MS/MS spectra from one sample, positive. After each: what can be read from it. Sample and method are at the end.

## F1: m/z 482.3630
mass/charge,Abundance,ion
104.1075,1000,C5H14NO+
184.0743,165,C5H15NO4P+
482.3632,472,C24H53NO6P+ (precursor)
Annotation: Probably LPC O-16:0, C24H52NO6P, as [M+H]+. Confidence 0.84. Eluted at 8.4 min.

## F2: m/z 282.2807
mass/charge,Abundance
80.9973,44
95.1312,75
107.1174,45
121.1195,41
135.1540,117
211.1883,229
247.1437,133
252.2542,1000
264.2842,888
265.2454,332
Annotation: Tentative composition C18H36NO+. This scan alone may not settle the call. Some main peaks are unassigned, so the spectrum may be mixed. Eluted at 8.5 min.

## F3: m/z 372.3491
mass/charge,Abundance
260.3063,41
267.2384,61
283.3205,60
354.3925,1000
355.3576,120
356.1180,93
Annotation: Tentative composition C22H46NO3+. Some main peaks are unassigned, so the spectrum may be mixed. Eluted at 8.4 min.

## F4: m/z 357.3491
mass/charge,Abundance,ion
296.2960,1000,C19H38NO+
357.3507,141,C21H45N2O2+ (precursor)
Annotation: C21H45N2O2+; most likely C21H44N2O2 as [M+H]+. No structure assigned. This scan alone may not settle the call. Confidence 0.91. Eluted at 8.2 min.
Ranked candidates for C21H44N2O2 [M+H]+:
45% 3-(hexadecanoylamino)-N,N-dimethylpropan-1-amine oxide, CCCCCCCCCCCCCCCC(=O)NCCC[N+](C)(C)[O-]
55% something else

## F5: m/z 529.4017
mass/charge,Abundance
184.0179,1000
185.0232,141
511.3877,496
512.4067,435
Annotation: Tentative composition C32H53N2O4+. This scan alone may not settle the call. Some main peaks are unassigned, so the spectrum may be mixed. Eluted at 7.7 min.

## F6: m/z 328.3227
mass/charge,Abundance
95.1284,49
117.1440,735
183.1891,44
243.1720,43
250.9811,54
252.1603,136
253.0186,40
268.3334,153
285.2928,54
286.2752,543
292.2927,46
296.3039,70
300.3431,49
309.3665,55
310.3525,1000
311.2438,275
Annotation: Tentative composition C20H42NO2+. Some main peaks are unassigned, so the spectrum may be mixed. Eluted at 8.1 min.

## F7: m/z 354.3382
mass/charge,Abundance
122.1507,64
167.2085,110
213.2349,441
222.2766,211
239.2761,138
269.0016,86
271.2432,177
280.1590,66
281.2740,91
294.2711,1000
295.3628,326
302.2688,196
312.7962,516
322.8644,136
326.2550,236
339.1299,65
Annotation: Tentative composition C22H44NO2+. This scan alone may not settle the call. Some main peaks are unassigned, so the spectrum may be mixed. Eluted at 8.0 min.

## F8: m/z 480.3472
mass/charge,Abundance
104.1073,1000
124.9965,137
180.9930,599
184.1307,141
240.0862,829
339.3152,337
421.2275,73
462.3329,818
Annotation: C24H51NO6P+; most likely C24H50NO6P as [M+H]+. No structure assigned. Eluted at 8.3 min.

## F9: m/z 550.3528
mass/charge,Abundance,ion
104.1075,195,C5H14NO+
184.0743,1000,C5H15NO4P+
491.3040,307,
Annotation: C27H53NO8P+; most likely C27H52NO8P as [M+H]+. No structure assigned. Likely class: Glycerophospholipids. Confidence 0.85. Eluted at 7.9 min.
Ranked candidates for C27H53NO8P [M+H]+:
18% CCCCCCCCC=CCCCCCCCC(=O)OCC(COP(=O)(O)OCC[N+](C)(C)C)OC=O
6% CCCCCCCCC=CCCCCCCCC(=O)OC(COC=O)COP(=O)(O)OCC[N+](C)(C)C
76% something else

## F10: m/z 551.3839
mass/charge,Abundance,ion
104.1075,528,C5H14NO+
146.9826,66,
184.0743,101,C10H11NNaO+
492.3103,1000,C29H43NNaO4+
551.3843,117,C32H52N2NaO4+ (precursor)
Annotation: Tentative composition C32H52N2NaO4+. Another ion of the same compound would help confirm this. Confidence 0.76. Eluted at 7.8 min.

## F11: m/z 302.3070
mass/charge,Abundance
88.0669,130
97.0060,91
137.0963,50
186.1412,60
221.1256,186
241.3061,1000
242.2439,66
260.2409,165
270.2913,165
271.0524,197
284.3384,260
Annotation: Tentative composition C18H40NO2+. Some main peaks are unassigned, so the spectrum may be mixed. Eluted at 8.3 min.

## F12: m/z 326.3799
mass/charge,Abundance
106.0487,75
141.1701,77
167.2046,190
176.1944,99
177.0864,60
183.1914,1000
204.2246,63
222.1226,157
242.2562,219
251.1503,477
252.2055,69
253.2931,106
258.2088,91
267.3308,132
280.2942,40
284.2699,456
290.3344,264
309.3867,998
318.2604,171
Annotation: Tentative composition C22H48N+. This scan alone may not settle the call. Some main peaks are unassigned, so the spectrum may be mixed. Eluted at 8.4 min.

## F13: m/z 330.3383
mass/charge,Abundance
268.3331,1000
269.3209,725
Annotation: The ion is C20H44NO2+. This scan alone may not settle the call. Eluted at 8.4 min.

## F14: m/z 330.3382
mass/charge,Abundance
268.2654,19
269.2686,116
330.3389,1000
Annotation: The ion is C20H44NO2+. This scan alone may not settle the call. Eluted at 7.8 min.

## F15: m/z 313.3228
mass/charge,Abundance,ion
268.2649,752,C17H34NO+
313.3230,1000,C19H41N2O+ (precursor)
Annotation: C19H41N2O+; most likely C19H40N2O as [M+H]+. No structure assigned. This scan alone may not settle the call. Confidence 0.83. Eluted at 7.7 min.
Ranked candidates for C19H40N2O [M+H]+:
35% N-[3-(dimethylamino)propyl]tetradecanamide, CCCCCCCCCCCCCC(=O)NCCCN(C)C
6% N-[3-(dimethylamino)propyl]-2-hexyloctanamide, CCCCCCC(CCCCCC)C(=O)NCCCN(C)C
4% N-[2-(dimethylamino)ethyl]-N-methyltetradecanamide, CCCCCCCCCCCCCC(=O)N(C)CCN(C)C
3% N-[2-(dimethylamino)ethyl]pentadecanamide, CCCCCCCCCCCCCCC(=O)NCCN(C)C
52% something else

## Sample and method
Species: Homo sapiens
Mass spectrometer: LTQ Orbitrap Velos
Study design: Lipidomics of human HEK293T cells to see how SARS-CoV-2 changes host lipids. Cells were either infected with SARS-CoV-2 or mock-infected, or transfected with individual viral proteins or an empty vector control.
Preparation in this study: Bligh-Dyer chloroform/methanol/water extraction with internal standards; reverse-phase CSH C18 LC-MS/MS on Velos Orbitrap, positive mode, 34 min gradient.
Treatment: viral protein orf7a plasmid
Strain: HEK293T
Material: cells
Time: 48 h
Dataset: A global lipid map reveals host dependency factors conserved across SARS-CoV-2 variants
